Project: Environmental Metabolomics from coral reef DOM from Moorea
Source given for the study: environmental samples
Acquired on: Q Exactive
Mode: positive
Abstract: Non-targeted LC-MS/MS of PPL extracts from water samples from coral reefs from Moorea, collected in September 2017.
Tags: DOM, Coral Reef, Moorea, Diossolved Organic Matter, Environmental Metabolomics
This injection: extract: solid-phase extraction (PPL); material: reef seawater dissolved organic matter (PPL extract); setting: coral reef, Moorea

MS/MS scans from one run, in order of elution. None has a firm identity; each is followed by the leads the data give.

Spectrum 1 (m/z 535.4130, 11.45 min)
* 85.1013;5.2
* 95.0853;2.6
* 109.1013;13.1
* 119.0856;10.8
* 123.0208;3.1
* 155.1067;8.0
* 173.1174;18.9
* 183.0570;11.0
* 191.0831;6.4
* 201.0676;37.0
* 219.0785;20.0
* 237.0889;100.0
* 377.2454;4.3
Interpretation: Formula candidates: C29H60O6P+ (96% of fragment height). Top candidate: [M+H]+ of C29H59O6P. Under C29H60O6P+: main product ions: 377.2454 C19H38O5P+, 237.0889 C9H18O5P+, 219.0785 C9H16O4P+, 201.0676 C9H14O3P+, 191.0831 C8H16O3P+, 173.1174 C9H17O3+, 155.1067 C9H15O2+, 119.0856 C9H11+, 109.1013 C8H13+, 85.1013 C6H13+.

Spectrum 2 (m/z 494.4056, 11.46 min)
* 81.0702;15.7 (C6H9+)
* 85.0651;8.8 (C5H9O+)
* 93.0699;17.2 (C7H9+)
* 95.0856;15.8 (C7H11+)
* 99.0442;43.9 (C5H7O2+)
* 107.0857;17.6 (C8H11+)
* 109.1012;13.7 (C8H13+)
* 115.0755;8.5 (C6H11O2+)
* 119.0856;9.0 (C9H11+)
* 121.1012;16.6 (C9H13+)
* 131.0702;30.5 (C6H11O3+)
* 131.0858;8.8 (C10H11+)
* 133.1012;23.5 (C10H13+)
* 138.0919;20.3
* 181.0262;100.0
* 182.0300;20.1
* 213.0516;14.2
* 283.2630;67.4
Interpretation: Ion formula C26H56NO7+; adduct and structure open.

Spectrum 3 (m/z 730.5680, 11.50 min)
* 81.0703;3.3
* 83.0855;2.7
* 85.1015;13.7 (C6H13+)
* 87.0443;7.9 (C4H7O2+)
* 89.0598;100.0 (C4H9O2+)
* 97.1012;7.1 (C7H13+)
* 111.1164;2.2
* 117.0909;8.1 (C6H13O2+)
* 133.0861;53.7 (C6H13O3+)
* 177.1122;15.9 (C8H17O4+)
* 283.1745;2.3
* 299.2949;3.1
* 302.2698;2.1
* 343.3222;2.9
* 447.3466;3.3
* 584.4520;2.1
Interpretation: Tentatively CCCCCCCCCCCCCCCOCCOCCOCCOCCOCCOCCOCCOCCOCCOCCOCCO or a related isomer (C37H76O12, [M+NH4]+). Likely class: Organooxygen compounds.
Structure candidates for C37H76O12 [M+NH4]+, most likely first: CCCCCCCCCCCCCCCOCCOCCOCCOCCOCCOCCOCCOCCOCCOCCOCCO (0.41); none of these (0.59)

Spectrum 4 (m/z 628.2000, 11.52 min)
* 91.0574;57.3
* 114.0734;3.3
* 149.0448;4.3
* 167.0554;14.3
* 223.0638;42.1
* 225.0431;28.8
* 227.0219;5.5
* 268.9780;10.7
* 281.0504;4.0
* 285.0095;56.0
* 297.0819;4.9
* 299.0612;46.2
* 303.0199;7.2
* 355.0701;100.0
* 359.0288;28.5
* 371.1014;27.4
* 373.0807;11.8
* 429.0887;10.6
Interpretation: Likely siloxane background ion.

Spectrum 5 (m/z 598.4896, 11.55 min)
* 83.0857;4.4 (C6H11+)
* 85.1013;17.4 (C6H13+)
* 87.0442;5.2 (C4H7O2+)
* 89.0598;100.0
* 97.1013;7.1 (C7H13+)
* 107.0705;2.2
* 111.1171;4.2 (C8H15+)
* 117.0910;5.5 (C6H13O2+)
* 131.0700;2.5
* 133.0860;59.9
* 177.1122;17.8
* 221.1386;3.2
* 283.1745;2.7
* 299.2948;5.9 (C19H39O2+)
* 343.3212;2.4
* 371.2270;7.1 (C16H35O9+)
* 447.3447;3.9
* 581.4613;9.2 (C31H65O9+ (loss of NH3))
Interpretation: Tentatively CCCCCCCCCCCCCCCOCCOCCOCCOCCOCCOCCOCCOCCO or a related isomer (C31H64O9, [M+NH4]+).
Structure candidates for C31H64O9 [M+NH4]+, most likely first: CCCCCCCCCCCCCCCOCCOCCOCCOCCOCCOCCOCCOCCO (0.68); none of these (0.32)

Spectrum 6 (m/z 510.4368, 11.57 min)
* 83.0858;3.9
* 85.1014;18.6 (C6H13+)
* 87.0441;2.6
* 89.0598;100.0
* 97.1013;5.6 (C7H13+)
* 99.1170;2.0
* 107.0703;2.3
* 111.1169;3.1
* 117.0913;2.7
* 133.0860;51.4
* 177.1124;15.2
* 195.1234;2.6
* 239.1496;2.0
* 283.1753;14.9 (C12H27O7+)
* 299.2942;4.0
* 447.3456;2.7
* 493.4100;14.4 (C27H57O7+ (loss of NH3))
Interpretation: Tentatively CCCCCCCCCCCCCCCOCCOCCOCCOCCOCCOCCO or a related isomer (C27H56O7, [M+NH4]+).
Structure candidates for C27H56O7 [M+NH4]+, most likely first: CCCCCCCCCCCCCCCOCCOCCOCCOCCOCCOCCO (0.51); none of these (0.49)

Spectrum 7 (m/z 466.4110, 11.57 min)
* 83.0859;4.9 (C6H11+)
* 85.1014;15.3 (C6H13+)
* 89.0598;100.0
* 97.1014;5.1 (C7H13+)
* 99.1170;2.2
* 107.0704;2.7
* 111.1170;2.2
* 133.0861;50.5
* 151.0961;3.6
* 177.1123;8.8
* 195.1232;3.5
* 239.1491;18.9 (C10H23O6+)
* 294.3155;28.4
* 299.2949;2.6
* 312.3261;14.9
* 447.3474;2.5
* 448.3120;6.1
* 449.3848;15.6 (C25H53O6+ (loss of NH3))
Interpretation: Tentatively CCCCCCCCCCCCCCCOCCOCCOCCOCCOCCO or a related isomer (C25H52O6, [M+NH4]+).
Structure candidates for C25H52O6 [M+NH4]+, most likely first: CCCCCCCCCCCCCCCOCCOCCOCCOCCOCCO (0.52); none of these (0.48)

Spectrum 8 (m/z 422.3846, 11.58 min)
* 83.0857;2.2
* 85.1013;14.6 (C6H13+)
* 89.0598;100.0
* 97.1014;3.5
* 107.0703;7.0 (C4H11O3+)
* 133.0861;41.7
* 151.0966;5.5 (C6H15O4+)
* 177.1124;9.1
* 195.1228;34.1 (C8H19O5+)
* 405.3580;22.3 (C23H49O5+ (loss of NH3))
* 422.3792;21.6
Interpretation: Tentatively 2-[2-[2-(2-pentadecoxyethoxy)ethoxy]ethoxy]ethanol, CCCCCCCCCCCCCCCOCCOCCOCCOCCO or a related isomer (C23H48O5, [M+NH4]+).
Structure candidates for C23H48O5 [M+NH4]+, most likely first: 2-[2-[2-(2-pentadecoxyethoxy)ethoxy]ethoxy]ethanol, CCCCCCCCCCCCCCCOCCOCCOCCOCCO (0.52); none of these (0.48)

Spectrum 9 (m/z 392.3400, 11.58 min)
* 85.1014;4.4 (C6H13+)
* 87.0441;6.7 (C4H7O2+)
* 89.0600;4.9
* 103.0389;2.1
* 103.0757;4.6 (C5H11O2+)
* 107.0706;5.7 (C4H11O3+)
* 117.0547;100.0 (C5H9O3+)
* 119.0705;5.9 (C5H11O3+)
* 179.0917;20.9 (C7H15O5+)
* 351.2757;3.3
* 360.2990;7.6
Interpretation: Likely formula C21H42O5 ([M+NH4]+, ion C21H46NO5+).
Structure candidates for C21H42O5 [M+NH4]+, most likely first: CCCCCCCCCCCCCCOCCOCCOCC(=O)OC (in silico) (0.17); none of these (0.83)

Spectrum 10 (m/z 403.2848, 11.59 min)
* 81.0702;30.4 (C6H9+)
* 91.0543;23.2 (C7H7+)
* 93.0699;25.2 (C7H9+)
* 95.0857;31.0 (C7H11+)
* 97.0649;31.3 (C6H9O+)
* 105.0700;25.1 (C8H9+)
* 119.0857;24.8 (C9H11+)
* 123.0806;25.9 (C8H11O+)
* 133.1013;27.2 (C10H13+)
* 147.1169;31.8 (C11H15+)
* 161.1326;83.6 (C12H17+)
* 171.1170;52.6 (C13H15+)
* 179.1432;21.4 (C12H19O+)
* 189.1276;83.4 (C13H17O+)
* 191.1068;74.5 (C12H15O2+)
* 207.1382;83.4 (C13H19O2+)
* 287.2007;30.2 (C19H27O2+)
* 371.2960;100.0
Interpretation: Ion formula C25H39O4+; adduct and structure open.

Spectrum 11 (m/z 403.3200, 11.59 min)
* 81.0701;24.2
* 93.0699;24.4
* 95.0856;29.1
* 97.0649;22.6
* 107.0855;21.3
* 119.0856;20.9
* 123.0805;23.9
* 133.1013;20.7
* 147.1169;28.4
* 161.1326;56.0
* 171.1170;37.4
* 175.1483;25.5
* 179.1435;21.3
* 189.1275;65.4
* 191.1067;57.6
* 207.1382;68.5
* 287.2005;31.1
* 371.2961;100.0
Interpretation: Formula candidates: C26H43O3+ (100% of fragment height). Under C26H43O3+: assigned ions: 371.2961 C25H39O2+, 287.2005 C19H27O2+, 207.1382 C13H19O2+, 191.1067 C12H15O2+, 189.1275 C13H17O+, 179.1435 C12H19O+, 175.1483 C13H19+, 171.1170 C13H15+, 161.1326 C12H17+, 147.1169 C11H15+, 133.1013 C10H13+, 123.0805 C8H11O+, 119.0856 C9H11+, 107.0855 C8H11+, 97.0649 C6H9O+, 95.0856 C7H11+, 93.0699 C7H9+, 81.0701 C6H9+.

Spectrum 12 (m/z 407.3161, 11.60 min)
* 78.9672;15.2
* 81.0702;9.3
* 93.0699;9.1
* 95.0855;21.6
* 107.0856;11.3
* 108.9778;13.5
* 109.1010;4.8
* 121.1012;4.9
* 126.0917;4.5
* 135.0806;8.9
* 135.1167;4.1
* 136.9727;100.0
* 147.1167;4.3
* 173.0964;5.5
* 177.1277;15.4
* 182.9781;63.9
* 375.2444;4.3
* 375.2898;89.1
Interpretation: Ion formula C25H43O4+; adduct and structure open. This scan alone may not settle the call.

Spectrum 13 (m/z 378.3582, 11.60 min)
* 83.0856;2.9
* 85.1013;17.3 (C6H13+)
* 89.0598;100.0
* 97.1011;3.6
* 107.0703;6.5 (C4H11O3+)
* 133.0860;27.6
* 151.0966;71.2 (C6H15O4+)
* 361.3315;13.3 (C21H45O4+ (loss of NH3))
Interpretation: Tentatively 2-[2-(2-pentadecoxyethoxy)ethoxy]ethanol, CCCCCCCCCCCCCCCOCCOCCOCCO or a related isomer (C21H44O4, [M+NH4]+). Likely class: Organooxygen compounds.
Structure candidates for C21H44O4 [M+NH4]+, most likely first: 2-[2-(2-pentadecoxyethoxy)ethoxy]ethanol, CCCCCCCCCCCCCCCOCCOCCOCCO (0.66); none of these (0.34)

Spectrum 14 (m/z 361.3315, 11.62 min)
* 85.1013;48.3 (C6H13+)
* 89.0598;100.0
* 91.0542;12.6 (C7H7+)
* 91.9315;8.2
* 95.0858;11.0 (C7H11+)
* 119.0161;16.0
* 129.0183;26.3
* 133.0856;8.4
* 151.0969;38.5 (C6H15O4+)
* 177.1286;7.6
* 185.0813;11.7
* 311.2694;7.7
Interpretation: Tentatively 2-[2-(2-pentadecoxyethoxy)ethoxy]ethanol, CCCCCCCCCCCCCCCOCCOCCOCCO or a related isomer (C21H44O4, [M+H]+).
Structure candidates for C21H44O4 [M+H]+, most likely first: 2-[2-(2-pentadecoxyethoxy)ethoxy]ethanol, CCCCCCCCCCCCCCCOCCOCCOCCO (0.43); none of these (0.57)

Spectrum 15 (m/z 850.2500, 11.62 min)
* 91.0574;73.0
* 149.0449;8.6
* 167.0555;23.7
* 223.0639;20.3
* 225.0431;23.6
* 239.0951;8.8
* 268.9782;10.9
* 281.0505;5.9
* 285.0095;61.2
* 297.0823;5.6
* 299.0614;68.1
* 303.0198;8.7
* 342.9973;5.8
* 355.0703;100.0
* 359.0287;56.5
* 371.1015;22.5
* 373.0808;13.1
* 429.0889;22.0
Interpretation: Likely siloxane background ion.

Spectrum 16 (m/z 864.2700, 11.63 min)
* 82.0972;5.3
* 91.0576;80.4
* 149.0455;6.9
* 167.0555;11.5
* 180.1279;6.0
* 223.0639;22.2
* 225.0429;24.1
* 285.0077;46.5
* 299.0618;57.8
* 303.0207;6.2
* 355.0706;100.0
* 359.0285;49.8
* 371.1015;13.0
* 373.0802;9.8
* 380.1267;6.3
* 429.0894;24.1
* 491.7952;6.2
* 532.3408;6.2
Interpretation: Likely siloxane background ion.

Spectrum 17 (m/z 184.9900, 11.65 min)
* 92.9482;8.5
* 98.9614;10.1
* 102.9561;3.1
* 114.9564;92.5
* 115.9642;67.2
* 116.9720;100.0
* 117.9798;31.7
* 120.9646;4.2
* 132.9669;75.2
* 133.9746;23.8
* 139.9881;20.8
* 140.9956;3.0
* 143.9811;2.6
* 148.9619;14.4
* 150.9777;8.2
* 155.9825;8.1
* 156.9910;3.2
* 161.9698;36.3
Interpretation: Likely inorganic or metal-containing ion.

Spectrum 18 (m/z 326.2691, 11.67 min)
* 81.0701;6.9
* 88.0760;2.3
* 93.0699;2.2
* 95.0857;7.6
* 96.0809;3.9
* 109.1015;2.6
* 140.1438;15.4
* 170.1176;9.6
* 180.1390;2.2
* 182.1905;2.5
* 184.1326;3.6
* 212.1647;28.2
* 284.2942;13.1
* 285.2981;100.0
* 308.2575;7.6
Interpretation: Ion formula C19H36NO3+; adduct and structure open. This scan alone may not settle the call. Much of the strong signal is not assigned to this ion.

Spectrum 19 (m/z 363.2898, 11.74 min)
* 81.0704;4.2 (C6H9+)
* 83.0857;2.4 (C6H11+)
* 89.0598;2.1
* 90.9769;5.0
* 93.0702;2.5 (C7H9+)
* 95.0856;8.8 (C7H11+)
* 107.0858;2.3 (C8H11+)
* 109.0650;2.3 (C7H9O+)
* 109.1016;4.7 (C8H13+)
* 121.1018;5.1 (C9H13+)
* 123.0805;25.0 (C8H11O+)
* 149.1335;1.9 (C11H17+)
* 159.1181;2.0
* 179.1432;23.1 (C12H19O+)
* 303.2703;1.9
* 307.2263;10.9 (C19H31O3+ (loss of C4H8))
* 331.2644;9.9 (C22H35O2+ (loss of CH4O))
* 363.2909;100.0 (C23H39O3+ (precursor))
Interpretation: Tentatively methyl 11-(3,4-dimethyl-5-pentylfuran-2-yl)undec-10-enoate, CCCCCc1oc(C=CCCCCCCCCC(=O)OC)c(C)c1C or a related isomer (C23H38O3, [M+H]+).
Structure candidates for C23H38O3 [M+H]+, most likely first: methyl 11-(3,4-dimethyl-5-pentylfuran-2-yl)undec-10-enoate, CCCCCc1oc(C=CCCCCCCCCC(=O)OC)c(C)c1C (0.33); none of these (0.67)

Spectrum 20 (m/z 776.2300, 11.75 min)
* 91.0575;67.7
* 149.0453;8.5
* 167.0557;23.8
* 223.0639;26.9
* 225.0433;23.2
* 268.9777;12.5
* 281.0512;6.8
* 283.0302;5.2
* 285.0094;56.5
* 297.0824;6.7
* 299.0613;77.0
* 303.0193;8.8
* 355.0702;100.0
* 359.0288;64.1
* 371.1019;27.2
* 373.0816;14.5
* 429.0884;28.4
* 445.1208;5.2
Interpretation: Likely siloxane background ion.

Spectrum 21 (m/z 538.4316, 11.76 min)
* 81.0700;7.3 (C6H9+)
* 85.1012;8.2 (C6H13+)
* 89.0598;23.4
* 91.0543;3.2
* 95.0856;9.0 (C7H11+)
* 107.0854;7.2 (C8H11+)
* 109.1013;4.4 (C8H13+)
* 117.0547;100.0 (C5H9O3+)
* 119.0856;9.0 (C9H11+)
* 121.1014;4.0 (C9H13+)
* 131.0857;3.4
* 133.0862;4.5
* 135.1167;3.8
* 161.0814;9.4 (C7H13O4+)
* 177.1121;3.1
* 282.2766;14.5
* 283.2832;11.9
* 311.1700;11.1 (C13H27O8+)
Interpretation: Tentatively CCCCCCCCCCCCCCCOCCOCCOCCOCCOCCOCC(=O)OC or a related isomer (C28H56O8, [M+NH4]+). Likely class: Carboxylic acids and derivatives.
Structure candidates for C28H56O8 [M+NH4]+, most likely first: CCCCCCCCCCCCCCCOCCOCCOCCOCCOCCOCC(=O)OC (0.70); none of these (0.30)

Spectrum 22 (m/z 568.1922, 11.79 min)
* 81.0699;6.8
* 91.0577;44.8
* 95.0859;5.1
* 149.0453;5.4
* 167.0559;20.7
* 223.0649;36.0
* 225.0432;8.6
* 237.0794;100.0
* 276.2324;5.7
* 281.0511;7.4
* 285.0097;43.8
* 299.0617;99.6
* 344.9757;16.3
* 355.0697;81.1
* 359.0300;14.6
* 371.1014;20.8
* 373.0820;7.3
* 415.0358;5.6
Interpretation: Likely siloxane background ion.

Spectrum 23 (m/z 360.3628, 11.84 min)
* 91.0543;35.6 (C7H7+)
* 161.0966;1.8
* 163.1123;1.0
* 177.1278;2.2
* 203.1431;9.0
* 268.2998;23.0 (C18H38N+ (loss of C7H8))
* 268.3290;0.7
* 278.1215;1.0
* 331.2264;7.4
* 360.3628;100.0 (C25H46N+ (precursor))
Interpretation: [M]+ of C25H46N; probably Cetalkonium, CCCCCCCCCCCCCCCC[N+](C)(C)Cc1ccccc1 or a near isomer.
Structure candidates for C25H46N [M]+, most likely first: Cetalkonium, CCCCCCCCCCCCCCCC[N+](C)(C)Cc1ccccc1 (0.39); benzyl-ethyl-methyl-pentadecylazanium, CCCCCCCCCCCCCCC[N+](C)(CC)Cc1ccccc1 (0.07); none of these (0.54)

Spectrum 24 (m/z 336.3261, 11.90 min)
* 81.0703;36.6 (C6H9+)
* 83.0856;12.1 (C6H11+)
* 90.9767;100.0
* 93.0694;6.7 (C7H9+)
* 95.0856;34.1 (C7H11+)
* 97.1012;23.7 (C7H13+)
* 109.1014;22.3 (C8H13+)
* 111.1164;6.0 (C8H15+)
* 121.1010;10.7 (C9H13+)
* 123.1168;10.0 (C9H15+)
* 133.1012;7.0 (C10H13+)
* 135.1167;9.7 (C10H15+)
* 147.1172;6.6 (C11H15+)
* 151.0967;7.1
* 158.9644;39.9
* 226.9521;19.9
* 301.2893;11.3 (C22H37+ (loss of H2O + NH3))
* 319.3004;31.2 (C22H39O+ (loss of NH3))
Interpretation: Ion formula C22H42NO+; adduct and structure open.

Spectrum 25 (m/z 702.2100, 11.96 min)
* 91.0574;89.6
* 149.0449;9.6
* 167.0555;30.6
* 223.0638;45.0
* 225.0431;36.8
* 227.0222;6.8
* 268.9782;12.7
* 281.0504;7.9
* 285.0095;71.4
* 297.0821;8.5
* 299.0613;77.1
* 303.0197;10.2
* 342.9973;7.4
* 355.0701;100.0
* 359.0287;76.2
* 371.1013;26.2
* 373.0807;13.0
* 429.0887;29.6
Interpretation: Likely siloxane background ion.
